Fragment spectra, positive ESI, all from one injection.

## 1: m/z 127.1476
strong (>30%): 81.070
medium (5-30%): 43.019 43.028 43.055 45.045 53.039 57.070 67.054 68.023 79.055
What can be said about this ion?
Ion formula C9H19+; adduct and structure open. Some main peaks are unassigned, so the spectrum may be mixed. It comes off at 59.0 min.

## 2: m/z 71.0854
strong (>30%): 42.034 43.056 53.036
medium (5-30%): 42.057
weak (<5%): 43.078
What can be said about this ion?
Tentative composition C5H11+. Possibly formed in the source. Some main peaks are unassigned, so the spectrum may be mixed. It comes off at 59.4 min.

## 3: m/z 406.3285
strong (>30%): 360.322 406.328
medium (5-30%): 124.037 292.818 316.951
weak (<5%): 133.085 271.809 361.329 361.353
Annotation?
Neutral losses: CH2O2 to 360.322. Candidate ion formulas, none certain: C20H44N3O5+ (64% of fragment height). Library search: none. It comes off at 59.5 min.

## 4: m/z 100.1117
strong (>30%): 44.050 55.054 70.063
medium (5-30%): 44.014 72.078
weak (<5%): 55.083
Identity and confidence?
C6H14N+; most likely C6H13N as [M+H]+. No structure assigned. It comes off at 59.5 min.
Assigned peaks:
55.054 C4H7+ loss of C2H7N
44.050 C2H6N+ loss of C4H8

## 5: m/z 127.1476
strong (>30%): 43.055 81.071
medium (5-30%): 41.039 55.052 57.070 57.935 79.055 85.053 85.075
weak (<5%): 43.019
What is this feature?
Tentative composition C9H19+. This spectrum alone may not be enough to confirm it. Some main peaks are unassigned, so the spectrum may be mixed. It comes off at 59.6 min.

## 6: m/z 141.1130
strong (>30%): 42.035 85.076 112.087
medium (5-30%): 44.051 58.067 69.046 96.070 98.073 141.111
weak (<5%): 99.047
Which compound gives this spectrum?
Tentative composition C6H13N4+. Another ion of the same compound would help confirm this. It comes off at 59.9 min.
Assigned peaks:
112.087 C5H10N3+ loss of CH3N
85.076 C4H9N2+ loss of C2H4N2
44.051 C2H6N+ loss of C4H7N3

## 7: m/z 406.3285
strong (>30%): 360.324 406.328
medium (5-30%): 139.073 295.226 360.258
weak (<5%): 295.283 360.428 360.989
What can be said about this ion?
Neutral losses: CH2O2 to 360.324. Candidate ion formulas, none certain: C25H44NO3+ (55% of fragment height). The first would be C25H43NO3 as [M+H]+. Assuming C25H44NO3+: peaks explained: 360.324 C24H42NO+, 295.226 C18H31O3+. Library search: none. It comes off at 60.1 min.

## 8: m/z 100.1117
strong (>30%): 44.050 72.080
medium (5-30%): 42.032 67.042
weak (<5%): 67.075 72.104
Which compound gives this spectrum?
Ion formula C6H14N+; adduct and structure open. It comes off at 60.1 min.
Ranked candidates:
N,N-Diethylethanolamine, CCN(CC)CCO as [M+H-H2O]+: 20%
N-ethylpyrrolidine, CCN1CCCC1 as [M+H]+: 4%
something else: 76%
Assigned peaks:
72.080 C4H10N+ loss of C2H4
44.050 C2H6N+ loss of C4H8

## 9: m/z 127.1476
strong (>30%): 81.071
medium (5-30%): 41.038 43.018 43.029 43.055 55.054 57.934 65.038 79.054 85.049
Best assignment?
Ion formula C9H19+; adduct and structure open. Some main peaks are unassigned, so the spectrum may be mixed. It comes off at 60.1 min.

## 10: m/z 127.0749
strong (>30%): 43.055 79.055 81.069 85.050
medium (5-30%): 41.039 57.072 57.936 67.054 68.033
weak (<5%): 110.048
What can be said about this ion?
C7H11O2+; most likely C7H10O2 as [M+H]+. No structure assigned. It comes off at 60.2 min.
Assigned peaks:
81.069 C6H9+ loss of CH2O2
79.055 C6H7+ loss of CH4O2
67.054 C5H7+ loss of C2H4O2
43.055 C3H7+ loss of C4H4O2
41.039 C3H5+ loss of C4H6O2

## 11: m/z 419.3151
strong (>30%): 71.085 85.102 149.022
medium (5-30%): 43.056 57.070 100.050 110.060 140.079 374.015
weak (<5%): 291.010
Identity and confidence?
Candidate ion formulas, none certain: C26H43O4+ (55% of fragment height). The first would be C26H42O4 as [M+H]+. Assuming C26H43O4+: main product ions: 149.022 C8H5O3+, 85.102 C6H13+, 71.085 C5H11+, 57.070 C4H9+. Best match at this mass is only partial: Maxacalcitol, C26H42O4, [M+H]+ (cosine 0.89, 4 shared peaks). It comes off at 60.5 min.

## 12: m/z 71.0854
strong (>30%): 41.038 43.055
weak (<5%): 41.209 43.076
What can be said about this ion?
Ion formula C5H11+; adduct and structure open. It comes off at 60.5 min.
Assigned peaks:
43.055 C3H7+ loss of C2H4
41.038 C3H5+ loss of C2H6

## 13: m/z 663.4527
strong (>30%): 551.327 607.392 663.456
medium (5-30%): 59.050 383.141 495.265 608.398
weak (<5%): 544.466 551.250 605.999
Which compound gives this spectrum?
[M+H]+ of C42H63O4P, probably Tris(2,4-di-tert-butylphenyl)phosphate, CC(C)(C)c1ccc(OP(=O)(Oc2ccc(C(C)(C)C)cc2C(C)(C)C)Oc2ccc(C(C)(C)C)cc2C(C)(C)C)c(C(C)(C)C)c1. Likely class: Organic phosphoric acids and derivatives. It comes off at 60.6 min.
Ranked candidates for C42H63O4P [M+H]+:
Tris(2,4-di-tert-butylphenyl)phosphate, CC(C)(C)c1ccc(OP(=O)(Oc2ccc(C(C)(C)C)cc2C(C)(C)C)Oc2ccc(C(C)(C)C)cc2C(C)(C)C)c(C(C)(C)C)c1: 76%
something else: 24%
Assigned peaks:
663.456 precursor
607.392 C38H56O4P+ loss of C4H8
551.327 C34H48O4P+ loss of C8H16
495.265 C30H40O4P+ loss of C12H24
383.141 C22H24O4P+
59.050 C3H7O+

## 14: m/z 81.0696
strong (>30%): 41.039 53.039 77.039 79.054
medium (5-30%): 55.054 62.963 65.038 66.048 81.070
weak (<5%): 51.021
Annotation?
Tentative composition C6H9+. It comes off at 60.7 min.
Assigned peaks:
81.070 precursor
65.038 C5H5+ loss of CH4
55.054 C4H7+ loss of C2H2
53.039 C4H5+ loss of C2H4
41.039 C3H5+ loss of C3H4

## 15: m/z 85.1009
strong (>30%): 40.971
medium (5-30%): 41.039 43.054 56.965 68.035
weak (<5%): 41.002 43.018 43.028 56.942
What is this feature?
Ion formula C6H13+; adduct and structure open. Some main peaks are unassigned, so the spectrum may be mixed. It comes off at 61.1 min.

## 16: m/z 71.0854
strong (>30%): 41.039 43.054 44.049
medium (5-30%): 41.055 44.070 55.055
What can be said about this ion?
Tentative composition C5H11+. Possibly formed in the source. It comes off at 61.1 min.

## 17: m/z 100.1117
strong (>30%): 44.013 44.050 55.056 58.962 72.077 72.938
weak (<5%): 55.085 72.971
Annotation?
Tentative composition C6H14N+. This spectrum alone may not be enough to confirm it. It comes off at 61.1 min.

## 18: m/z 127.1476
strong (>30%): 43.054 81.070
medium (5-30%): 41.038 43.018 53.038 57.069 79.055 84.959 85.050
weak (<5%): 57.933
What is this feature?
Ion formula C9H19+; adduct and structure open. Some main peaks are unassigned, so the spectrum may be mixed. It comes off at 61.2 min.

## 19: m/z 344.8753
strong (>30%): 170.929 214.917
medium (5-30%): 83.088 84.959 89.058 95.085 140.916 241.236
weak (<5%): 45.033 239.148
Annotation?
Likely inorganic or metal-containing ion. It comes off at 61.6 min.

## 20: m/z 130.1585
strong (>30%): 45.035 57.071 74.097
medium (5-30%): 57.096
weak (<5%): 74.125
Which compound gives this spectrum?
Ion formula C8H20N+; adduct and structure open. It comes off at 61.7 min.
Assigned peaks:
74.097 C4H12N+ loss of C4H8
57.071 C4H9+ loss of C4H11N

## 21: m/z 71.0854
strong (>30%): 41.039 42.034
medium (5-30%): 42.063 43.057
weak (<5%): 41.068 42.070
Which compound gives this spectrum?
Tentative composition C5H11+. This spectrum alone may not be enough to confirm it. Some main peaks are unassigned, so the spectrum may be mixed. It comes off at 61.7 min.

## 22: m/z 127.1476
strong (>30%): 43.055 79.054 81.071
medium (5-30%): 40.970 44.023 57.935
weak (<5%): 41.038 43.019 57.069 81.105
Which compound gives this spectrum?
Ion formula C9H19+; adduct and structure open. Some main peaks are unassigned, so the spectrum may be mixed. It comes off at 61.8 min.

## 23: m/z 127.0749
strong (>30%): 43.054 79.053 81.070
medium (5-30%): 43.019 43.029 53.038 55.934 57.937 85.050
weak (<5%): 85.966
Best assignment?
Tentative composition C7H11O2+. This spectrum alone may not be enough to confirm it. It comes off at 61.8 min.
Assigned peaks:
81.070 C6H9+ loss of CH2O2
53.038 C4H5+ loss of C3H6O2
43.054 C3H7+ loss of C4H4O2

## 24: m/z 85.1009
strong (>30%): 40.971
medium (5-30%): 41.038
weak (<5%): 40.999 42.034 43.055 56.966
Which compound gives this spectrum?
Ion formula C6H13+; adduct and structure open. Some main peaks are unassigned, so the spectrum may be mixed. It comes off at 62.2 min.

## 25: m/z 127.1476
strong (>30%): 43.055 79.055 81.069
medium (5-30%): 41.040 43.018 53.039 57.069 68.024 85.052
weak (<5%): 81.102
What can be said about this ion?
Tentative composition C9H19+. This spectrum alone may not be enough to confirm it. Some main peaks are unassigned, so the spectrum may be mixed. It comes off at 62.3 min.

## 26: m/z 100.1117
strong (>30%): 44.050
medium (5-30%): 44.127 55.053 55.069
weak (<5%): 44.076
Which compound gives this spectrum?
C6H14N+; most likely C6H13N as [M+H]+. No structure assigned. It comes off at 62.3 min.
Ranked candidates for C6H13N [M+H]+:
CC1CCCCN1: 9%
1,2-dimethylcyclobutan-1-amine, CC1CCC1(C)N: 7%
4-Methylpiperidine, CC1CCNCC1: 7%
2,4-dimethylcyclobutan-1-amine, CC1CC(C)C1N: 7%
Cyclohexylamine, NC1CCCCC1: 6%
something else: 64%
Assigned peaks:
44.050 C2H6N+ loss of C4H8

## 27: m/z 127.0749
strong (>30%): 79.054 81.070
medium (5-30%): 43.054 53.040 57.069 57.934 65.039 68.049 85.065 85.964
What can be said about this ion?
C7H11O2+; most likely C7H10O2 as [M+H]+. No structure assigned. It comes off at 62.4 min.
Assigned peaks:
85.065 C5H9O+ loss of C2H2O
81.070 C6H9+ loss of CH2O2
79.054 C6H7+ loss of CH4O2
65.039 C5H5+ loss of C2H6O2
57.069 C4H9+ loss of C3H2O2
43.054 C3H7+ loss of C4H4O2

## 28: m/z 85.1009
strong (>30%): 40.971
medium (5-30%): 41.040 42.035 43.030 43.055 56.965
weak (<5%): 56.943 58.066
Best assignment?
Ion formula C6H13+; adduct and structure open. Possibly formed in the source. Some main peaks are unassigned, so the spectrum may be mixed. It comes off at 62.7 min.

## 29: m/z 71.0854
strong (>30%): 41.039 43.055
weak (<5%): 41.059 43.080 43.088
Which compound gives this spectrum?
Ion formula C5H11+; adduct and structure open. It comes off at 62.8 min.
Assigned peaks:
43.055 C3H7+ loss of C2H4
41.039 C3H5+ loss of C2H6

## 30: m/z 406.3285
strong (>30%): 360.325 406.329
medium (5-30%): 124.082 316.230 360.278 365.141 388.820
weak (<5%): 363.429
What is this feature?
Neutral losses: CH2O2 to 360.325. Candidate ion formulas, none certain: C25H44NO3+ (36% of fragment height). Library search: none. It comes off at 63.0 min.

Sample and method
Species: Homo sapiens
MS platform: 6545 Q-TOF LC/MS
Run details: blank injection
Project: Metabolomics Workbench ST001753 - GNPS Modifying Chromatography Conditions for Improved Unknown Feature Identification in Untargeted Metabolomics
Keywords: GNPS
MassIVE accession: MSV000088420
